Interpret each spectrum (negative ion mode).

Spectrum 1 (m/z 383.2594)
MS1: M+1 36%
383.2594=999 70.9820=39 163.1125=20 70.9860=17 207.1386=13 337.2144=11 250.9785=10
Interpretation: Ion C25H35O3-, likely [M-H]- of C25H36O3; structure open. Retention 1280 s. Energy setting: 21.5.

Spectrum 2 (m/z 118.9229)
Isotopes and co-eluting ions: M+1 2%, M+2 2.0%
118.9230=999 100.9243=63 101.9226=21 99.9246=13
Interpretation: Reads as inorganic or metal-containing ion. Retention 1278 s. Energy setting: 21.5.

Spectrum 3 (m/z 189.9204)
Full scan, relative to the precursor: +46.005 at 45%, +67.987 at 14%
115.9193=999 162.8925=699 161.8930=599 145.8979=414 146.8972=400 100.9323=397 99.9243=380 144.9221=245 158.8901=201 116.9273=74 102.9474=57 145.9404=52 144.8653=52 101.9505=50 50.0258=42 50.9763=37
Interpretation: Reads as inorganic or metal-containing ion. Retention 1281 s. Energy setting: 21.5.

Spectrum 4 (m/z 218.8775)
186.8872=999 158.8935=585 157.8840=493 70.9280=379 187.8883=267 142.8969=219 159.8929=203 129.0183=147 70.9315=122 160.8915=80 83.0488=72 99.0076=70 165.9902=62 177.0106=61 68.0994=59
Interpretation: Reads as inorganic or metal-containing ion. Retention 1280 s. Energy setting: 21.5.

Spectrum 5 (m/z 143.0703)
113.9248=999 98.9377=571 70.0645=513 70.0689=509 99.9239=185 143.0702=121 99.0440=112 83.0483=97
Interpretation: Reads as inorganic or metal-containing ion. This scan alone may not settle the call. The spectrum may be mixed. Retention 1277 s. Energy setting: 21.5.

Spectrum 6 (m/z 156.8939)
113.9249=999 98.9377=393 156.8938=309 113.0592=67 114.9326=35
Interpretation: Reads as inorganic or metal-containing ion. The spectrum may be mixed. Retention 1282 s. Energy setting: 21.5.

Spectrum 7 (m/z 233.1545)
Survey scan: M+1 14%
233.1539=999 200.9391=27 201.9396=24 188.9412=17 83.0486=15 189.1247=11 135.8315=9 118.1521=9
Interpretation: Reads as inorganic or metal-containing ion. This scan alone may not settle the call. Retention 1279 s. Energy setting: 21.5.

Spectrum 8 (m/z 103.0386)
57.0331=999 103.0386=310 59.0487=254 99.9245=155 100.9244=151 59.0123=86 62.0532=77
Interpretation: Mass differences fit CO2 to 59.0487, CH2O2 to 57.0331. Retention 1278 s. Energy setting: 21.5.

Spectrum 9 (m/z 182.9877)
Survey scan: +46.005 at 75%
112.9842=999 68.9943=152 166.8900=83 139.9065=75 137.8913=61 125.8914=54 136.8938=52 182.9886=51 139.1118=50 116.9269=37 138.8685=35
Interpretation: Reads as inorganic or metal-containing ion. Retention 1279 s. Energy setting: 21.5.

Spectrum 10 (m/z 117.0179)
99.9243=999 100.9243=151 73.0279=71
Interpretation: Reads as inorganic or metal-containing ion. The spectrum may be mixed. Retention 1282 s. Energy setting: 21.5.

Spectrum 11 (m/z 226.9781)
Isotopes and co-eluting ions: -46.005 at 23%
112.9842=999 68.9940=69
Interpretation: Reads as inorganic or metal-containing ion. This scan alone may not settle the call. Retention 1279 s. Energy setting: 21.5.

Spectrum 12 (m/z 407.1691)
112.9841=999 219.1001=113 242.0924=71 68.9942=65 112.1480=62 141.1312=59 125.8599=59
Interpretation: The ion is C19H26F3O6-. Another ion of the same compound would help confirm this. Retention 1280 s. Energy setting: 21.5.

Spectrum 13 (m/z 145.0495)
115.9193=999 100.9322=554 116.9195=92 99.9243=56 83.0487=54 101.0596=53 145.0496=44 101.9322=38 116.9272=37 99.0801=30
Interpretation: Reads as inorganic or metal-containing ion. The spectrum may be mixed. Retention 1281 s. Energy setting: 21.5.

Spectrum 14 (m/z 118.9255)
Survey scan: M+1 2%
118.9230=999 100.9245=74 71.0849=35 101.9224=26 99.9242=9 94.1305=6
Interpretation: Reads as inorganic or metal-containing ion. Retention 1281 s. Energy setting: 21.5.

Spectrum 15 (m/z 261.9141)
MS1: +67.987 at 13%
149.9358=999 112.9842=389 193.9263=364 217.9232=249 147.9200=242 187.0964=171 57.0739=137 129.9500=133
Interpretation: Reads as inorganic or metal-containing ion. Retention 1278 s. Energy setting: 21.5.

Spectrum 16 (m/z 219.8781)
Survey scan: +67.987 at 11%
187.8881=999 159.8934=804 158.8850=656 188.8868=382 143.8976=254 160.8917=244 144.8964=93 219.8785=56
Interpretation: Reads as inorganic or metal-containing ion. Retention 1278 s. Energy setting: 21.5.

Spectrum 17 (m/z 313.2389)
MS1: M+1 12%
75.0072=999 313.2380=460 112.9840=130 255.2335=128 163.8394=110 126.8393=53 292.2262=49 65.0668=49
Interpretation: Ion C18H33O4-, likely [M-H]- of C18H34O4; structure open. Much of the strong signal is not assigned to this ion. Retention 1280 s. Energy setting: 21.5.

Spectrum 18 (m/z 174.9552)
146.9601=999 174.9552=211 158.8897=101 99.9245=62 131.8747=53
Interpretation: Reads as inorganic or metal-containing ion. Retention 1281 s. Energy setting: 21.5.

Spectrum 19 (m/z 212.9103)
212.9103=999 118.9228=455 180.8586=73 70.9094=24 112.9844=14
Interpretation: Reads as inorganic or metal-containing ion. Retention 1281 s. Energy setting: 21.5.

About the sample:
Species: Solanum lycopersicum
MS platform: Thermo Q Exactive Plus Orbitrap
Sample: material: roots; method: C30 reversed phase, negative mode; treatment: hypoxia (48 h waterlogging); extract: isopropanol/chloroform/methanol lipid extraction; strain: Moneymaker; chromatography: Reversed phase; Thermo Accucore C30 (150 x 2.1mm,2.6um)
Data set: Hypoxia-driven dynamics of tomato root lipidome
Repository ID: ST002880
